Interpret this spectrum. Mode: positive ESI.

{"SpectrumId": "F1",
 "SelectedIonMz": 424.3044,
 "data": [[371.2570,100,"C24H35O3+ (2 H2O + NH3 lost)"],[424.3069,51,"C24H42NO5+ precursor"],[96.0443,47],[353.2468,38,"C24H33O2+ (H9NO3 lost)"],[389.2668,37,"C24H37O4+ (H2O + NH3 lost)"],[81.0697,23,"C6H9+"],[67.0542,20,"C5H7+"],[93.0696,19,"C7H9+"],[119.0854,16,"C9H11+"],[95.0854,16,"C7H11+"]]}
Assignment: Composition C24H42NO5+; not identified further. A better scan would help confirm this. tR 5.9 min.

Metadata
Species: Mus musculus
Mass spectrometer: Q Exactive
Extract: 70% methanol
Material: feces
Data set: BAAT knockout mouse metabolome
